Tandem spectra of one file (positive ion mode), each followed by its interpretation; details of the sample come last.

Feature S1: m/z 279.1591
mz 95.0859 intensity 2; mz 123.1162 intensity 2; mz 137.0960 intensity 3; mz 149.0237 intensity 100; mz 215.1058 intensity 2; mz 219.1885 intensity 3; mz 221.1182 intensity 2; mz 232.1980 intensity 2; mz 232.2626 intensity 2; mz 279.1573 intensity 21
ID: [M+H]+ of C16H22O4; a weak lead is Dibutyl phthalate, CCCCOC(=O)c1ccccc1C(=O)OCCCC or something close to it. Likely class: Benzene and substituted derivatives. (p = 0.51). Retention 16.0 min.
Peak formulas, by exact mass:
- 279.1573 precursor
- 149.0237 C8H5O3+
Structure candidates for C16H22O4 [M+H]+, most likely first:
- Dibutyl phthalate, CCCCOC(=O)c1ccccc1C(=O)OCCCC: 51%
- Diisobutyl phthalate, CC(C)COC(=O)c1ccccc1C(=O)OCC(C)C: 7%
- MEHP, CCCCC(CC)COC(=O)c1ccccc1C(=O)O: 5%
- none of these: 37%

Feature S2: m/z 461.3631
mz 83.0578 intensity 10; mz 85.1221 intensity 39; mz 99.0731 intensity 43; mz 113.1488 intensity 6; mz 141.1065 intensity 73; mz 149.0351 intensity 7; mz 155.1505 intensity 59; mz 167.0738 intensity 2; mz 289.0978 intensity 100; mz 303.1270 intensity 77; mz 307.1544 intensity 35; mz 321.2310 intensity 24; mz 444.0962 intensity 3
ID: Ion formula C29H49O4+; adduct and structure open. A better scan would help confirm this. Some main peaks are unassigned, so the spectrum may be mixed. Retention 16.2 min.

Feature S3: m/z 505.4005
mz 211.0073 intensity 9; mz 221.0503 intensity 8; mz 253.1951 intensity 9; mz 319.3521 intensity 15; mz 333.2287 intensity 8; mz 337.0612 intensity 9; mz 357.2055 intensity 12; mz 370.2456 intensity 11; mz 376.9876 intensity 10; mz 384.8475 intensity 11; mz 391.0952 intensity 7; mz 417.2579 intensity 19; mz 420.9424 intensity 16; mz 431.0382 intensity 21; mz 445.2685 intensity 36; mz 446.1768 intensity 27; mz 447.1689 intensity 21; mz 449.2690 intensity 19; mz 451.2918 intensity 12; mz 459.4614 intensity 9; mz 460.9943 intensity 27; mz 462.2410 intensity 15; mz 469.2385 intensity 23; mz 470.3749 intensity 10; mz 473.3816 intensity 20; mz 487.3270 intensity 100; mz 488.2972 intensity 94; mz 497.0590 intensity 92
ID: Best ion formula, uncertain: C30H53N2O4+. A better scan would help confirm this. Retention 16.2 min.

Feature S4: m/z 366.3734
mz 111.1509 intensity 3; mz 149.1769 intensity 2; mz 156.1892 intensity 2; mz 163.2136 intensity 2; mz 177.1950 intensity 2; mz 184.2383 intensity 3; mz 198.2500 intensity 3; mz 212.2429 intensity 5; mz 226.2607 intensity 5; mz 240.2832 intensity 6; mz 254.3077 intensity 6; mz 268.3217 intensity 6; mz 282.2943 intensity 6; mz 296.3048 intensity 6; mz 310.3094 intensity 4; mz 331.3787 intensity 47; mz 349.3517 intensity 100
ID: Best ion formula, uncertain: C24H48NO+. Retention 16.3 min.

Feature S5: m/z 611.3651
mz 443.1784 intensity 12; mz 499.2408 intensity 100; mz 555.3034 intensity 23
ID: Best ion formula, uncertain: C40H52O3P+. (p = 0.66). Retention 16.4 min.
Peak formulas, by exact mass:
- 555.3034 C36H44O3P+ (loss of C4H8)
- 499.2408 C32H36O3P+
- 443.1784 C28H28O3P+
Structure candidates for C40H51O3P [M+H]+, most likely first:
- CC(C)(C)c1ccc(OP(Oc2ccc(-c3ccccc3)cc2)Oc2ccc(C(C)(C)C)cc2C(C)(C)C)c(C(C)(C)C)c1 (in silico): 10%
- none of these: 90%

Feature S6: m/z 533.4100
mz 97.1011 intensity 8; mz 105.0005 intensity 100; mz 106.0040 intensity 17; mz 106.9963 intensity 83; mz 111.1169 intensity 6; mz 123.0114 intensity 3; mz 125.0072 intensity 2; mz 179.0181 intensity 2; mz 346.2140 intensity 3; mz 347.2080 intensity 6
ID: Low-mass fragments fit 111.1169 C8H15+, 97.1011 C7H13+. Formula: undetermined. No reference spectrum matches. Retention 16.4 min.

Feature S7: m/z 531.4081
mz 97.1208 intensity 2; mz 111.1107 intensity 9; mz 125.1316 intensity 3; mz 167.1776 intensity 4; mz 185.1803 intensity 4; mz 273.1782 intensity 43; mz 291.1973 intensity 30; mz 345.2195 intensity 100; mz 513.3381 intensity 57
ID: Best ion formula, uncertain: C30H59O5S+. A better scan would help confirm this. Some main peaks are unassigned, so the spectrum may be mixed. Retention 16.5 min.

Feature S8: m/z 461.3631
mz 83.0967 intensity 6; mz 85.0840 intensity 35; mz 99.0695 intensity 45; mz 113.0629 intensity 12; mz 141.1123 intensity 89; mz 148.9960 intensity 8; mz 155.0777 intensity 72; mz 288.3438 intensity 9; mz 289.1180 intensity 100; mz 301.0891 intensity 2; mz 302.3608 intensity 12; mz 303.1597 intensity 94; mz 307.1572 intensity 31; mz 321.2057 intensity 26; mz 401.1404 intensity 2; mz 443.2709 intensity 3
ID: Ion formula C29H49O4+; adduct and structure open. A better scan would help confirm this. Some main peaks are unassigned, so the spectrum may be mixed. Retention 16.5 min.

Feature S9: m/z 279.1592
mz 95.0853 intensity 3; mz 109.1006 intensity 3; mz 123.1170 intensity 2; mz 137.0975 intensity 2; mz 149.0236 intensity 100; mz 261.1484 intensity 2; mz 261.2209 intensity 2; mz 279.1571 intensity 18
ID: [M+H]+ of C16H22O4; a weak lead is Dibutyl phthalate, CCCCOC(=O)c1ccccc1C(=O)OCCCC or something close to it. (p = 0.52). Retention 16.6 min.
Peak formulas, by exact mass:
- 279.1571 precursor
- 149.0236 C8H5O3+
Structure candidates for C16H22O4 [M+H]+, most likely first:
- Dibutyl phthalate, CCCCOC(=O)c1ccccc1C(=O)OCCCC: 52%
- Diisobutyl phthalate, CC(C)COC(=O)c1ccccc1C(=O)OCC(C)C: 7%
- MEHP, CCCCC(CC)COC(=O)c1ccccc1C(=O)O: 5%
- none of these: 36%

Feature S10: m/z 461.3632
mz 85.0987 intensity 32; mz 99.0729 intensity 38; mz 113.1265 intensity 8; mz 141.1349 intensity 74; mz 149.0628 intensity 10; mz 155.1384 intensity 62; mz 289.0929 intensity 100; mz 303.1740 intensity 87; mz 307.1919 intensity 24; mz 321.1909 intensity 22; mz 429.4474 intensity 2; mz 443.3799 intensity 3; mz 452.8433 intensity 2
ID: Ion formula C29H49O4+; adduct and structure open. A better scan would help confirm this. Some main peaks are unassigned, so the spectrum may be mixed. Retention 16.6 min.

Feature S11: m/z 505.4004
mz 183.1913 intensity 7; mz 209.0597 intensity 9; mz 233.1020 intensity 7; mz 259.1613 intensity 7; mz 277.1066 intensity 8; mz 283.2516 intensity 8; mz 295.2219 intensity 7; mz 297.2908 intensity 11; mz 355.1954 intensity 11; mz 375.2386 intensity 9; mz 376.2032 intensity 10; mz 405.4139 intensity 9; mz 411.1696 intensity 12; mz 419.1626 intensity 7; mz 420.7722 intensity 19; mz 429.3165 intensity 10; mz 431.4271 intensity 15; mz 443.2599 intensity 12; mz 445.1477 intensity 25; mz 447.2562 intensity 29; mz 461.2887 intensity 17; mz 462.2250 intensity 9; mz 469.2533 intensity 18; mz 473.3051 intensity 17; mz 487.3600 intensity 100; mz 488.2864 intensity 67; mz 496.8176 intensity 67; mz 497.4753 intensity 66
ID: Best ion formula, uncertain: C30H53N2O4+. A better scan would help confirm this. Some main peaks are unassigned, so the spectrum may be mixed. Retention 16.7 min.

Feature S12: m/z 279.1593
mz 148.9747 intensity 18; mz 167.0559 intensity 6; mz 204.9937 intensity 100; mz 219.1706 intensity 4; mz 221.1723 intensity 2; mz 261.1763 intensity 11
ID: Ion formula C16H23O4+; adduct and structure open. A better scan would help confirm this. Some main peaks are unassigned, so the spectrum may be mixed. Retention 16.7 min.

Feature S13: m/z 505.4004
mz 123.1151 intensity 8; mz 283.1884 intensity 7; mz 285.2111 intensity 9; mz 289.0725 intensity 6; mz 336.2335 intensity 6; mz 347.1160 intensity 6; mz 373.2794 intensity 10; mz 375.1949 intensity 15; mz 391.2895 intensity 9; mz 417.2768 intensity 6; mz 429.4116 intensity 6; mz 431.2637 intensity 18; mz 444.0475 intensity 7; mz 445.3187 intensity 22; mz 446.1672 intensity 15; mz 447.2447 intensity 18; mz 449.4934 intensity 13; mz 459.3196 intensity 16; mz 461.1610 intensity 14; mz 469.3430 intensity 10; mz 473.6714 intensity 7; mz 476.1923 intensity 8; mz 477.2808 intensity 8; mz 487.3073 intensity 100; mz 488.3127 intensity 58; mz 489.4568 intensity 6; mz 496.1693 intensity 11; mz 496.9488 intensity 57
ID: Best ion formula, uncertain: C30H53N2O4+. A better scan would help confirm this. Retention 16.8 min.

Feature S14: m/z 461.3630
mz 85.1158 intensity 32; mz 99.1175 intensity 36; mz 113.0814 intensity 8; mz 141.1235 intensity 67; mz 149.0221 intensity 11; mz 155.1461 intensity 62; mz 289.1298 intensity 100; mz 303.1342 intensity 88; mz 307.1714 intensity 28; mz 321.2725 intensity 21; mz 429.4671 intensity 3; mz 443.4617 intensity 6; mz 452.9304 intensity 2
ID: Best ion formula, uncertain: C29H49O4+. A better scan would help confirm this. Some main peaks are unassigned, so the spectrum may be mixed. Retention 16.8 min.

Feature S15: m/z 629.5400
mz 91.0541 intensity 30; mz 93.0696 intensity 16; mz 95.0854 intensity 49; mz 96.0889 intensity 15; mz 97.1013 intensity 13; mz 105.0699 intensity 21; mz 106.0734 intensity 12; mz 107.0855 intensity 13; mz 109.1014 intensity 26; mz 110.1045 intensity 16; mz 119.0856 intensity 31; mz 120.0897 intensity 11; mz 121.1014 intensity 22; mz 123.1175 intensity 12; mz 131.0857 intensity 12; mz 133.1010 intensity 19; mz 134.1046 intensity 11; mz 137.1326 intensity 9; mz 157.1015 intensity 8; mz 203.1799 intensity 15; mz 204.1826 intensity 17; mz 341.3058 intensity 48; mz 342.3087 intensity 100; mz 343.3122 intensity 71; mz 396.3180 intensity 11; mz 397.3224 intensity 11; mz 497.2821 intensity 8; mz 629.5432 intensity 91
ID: Low-mass fragments fit 157.1015 C12H13+, 137.1326 C10H17+, 133.1010 C10H13+, 131.0857 C10H11+, 123.1175 C9H15+, 121.1014 C9H13+, 119.0856 C9H11+, 109.1014 C8H13+, 107.0855 C8H11+, 105.0699 C8H9+, 97.1013 C7H13+, 95.0854 C7H11+, 93.0696 C7H9+, 91.0541 C7H7+. Commonly read as 91.0541 (benzyl or tropylium), though other structures fit. Formula: undetermined. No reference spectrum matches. Retention 16.9 min.

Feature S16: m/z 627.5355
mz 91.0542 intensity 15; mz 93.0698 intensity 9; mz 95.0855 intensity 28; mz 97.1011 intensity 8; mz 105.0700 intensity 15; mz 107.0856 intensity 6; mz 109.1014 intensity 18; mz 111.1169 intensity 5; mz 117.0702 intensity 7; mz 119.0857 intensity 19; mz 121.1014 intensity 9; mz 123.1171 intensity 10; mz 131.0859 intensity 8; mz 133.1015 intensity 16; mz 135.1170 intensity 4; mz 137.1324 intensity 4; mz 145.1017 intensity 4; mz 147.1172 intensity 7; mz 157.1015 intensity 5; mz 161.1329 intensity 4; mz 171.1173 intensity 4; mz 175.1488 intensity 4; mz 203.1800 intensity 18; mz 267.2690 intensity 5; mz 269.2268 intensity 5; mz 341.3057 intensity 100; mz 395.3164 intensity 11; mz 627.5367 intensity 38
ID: Best ion formula, uncertain: C41H71O4+. Retention 16.9 min.
Peak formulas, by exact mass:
- 627.5367 precursor
- 395.3164 C24H43O4+
- 341.3057 C21H41O3+
- 269.2268 C20H29+
- 267.2690 C18H35O+
- 203.1800 C15H23+
- 171.1173 C13H15+
- 161.1329 C12H17+
- 157.1015 C12H13+
- 147.1172 C11H15+
- 145.1017 C11H13+
- 137.1324 C10H17+
- 133.1015 C10H13+
- 131.0859 C10H11+
- 123.1171 C9H15+
- 121.1014 C9H13+
- 119.0857 C9H11+
- 117.0702 C9H9+
- 111.1169 C8H15+
- 109.1014 C8H13+
- 107.0856 C8H11+
- 105.0700 C8H9+
- 97.1011 C7H13+
- 95.0855 C7H11+
- 93.0698 C7H9+
- 91.0542 C7H7+

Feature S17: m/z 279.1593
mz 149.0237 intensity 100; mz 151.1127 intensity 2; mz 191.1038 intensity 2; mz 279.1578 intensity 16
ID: [M+H]+ of C16H22O4; a weak lead is Dibutyl phthalate, CCCCOC(=O)c1ccccc1C(=O)OCCCC or something close to it. (p = 0.52). Retention 17.2 min.
Peak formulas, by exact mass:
- 279.1578 precursor
- 149.0237 C8H5O3+
Structure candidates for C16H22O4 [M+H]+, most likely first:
- Dibutyl phthalate, CCCCOC(=O)c1ccccc1C(=O)OCCCC: 36%
- Octyl hydrogen phthalate, CCCCCCCCOC(=O)c1ccccc1C(=O)O: 5%
- Diisobutyl phthalate, CC(C)COC(=O)c1ccccc1C(=O)OCC(C)C: 5%
- none of these: 54%

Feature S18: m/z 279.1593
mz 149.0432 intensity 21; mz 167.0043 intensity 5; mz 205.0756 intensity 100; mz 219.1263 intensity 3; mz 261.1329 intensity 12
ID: Ion formula C16H23O4+; adduct and structure open. A better scan would help confirm this. Some main peaks are unassigned, so the spectrum may be mixed. Retention 17.2 min.

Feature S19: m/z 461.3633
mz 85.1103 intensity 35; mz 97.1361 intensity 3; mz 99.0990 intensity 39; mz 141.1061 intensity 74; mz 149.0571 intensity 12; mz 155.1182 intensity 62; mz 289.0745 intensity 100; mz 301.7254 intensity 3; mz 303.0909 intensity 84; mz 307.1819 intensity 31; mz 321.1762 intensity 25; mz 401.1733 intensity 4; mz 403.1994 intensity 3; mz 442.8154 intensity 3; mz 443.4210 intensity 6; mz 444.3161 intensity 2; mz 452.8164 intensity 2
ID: Best ion formula, uncertain: C29H49O4+. A better scan would help confirm this. Some main peaks are unassigned, so the spectrum may be mixed. Retention 17.2 min.

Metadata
Organism or sample type: Homo sapiens
Acquired on: LTQ Velos ETD
Sample: clinical group: reference population, no known metabolic disease; material: cerebrospinal fluid; method: LC-MS/MS lipidomics, positive mode
Data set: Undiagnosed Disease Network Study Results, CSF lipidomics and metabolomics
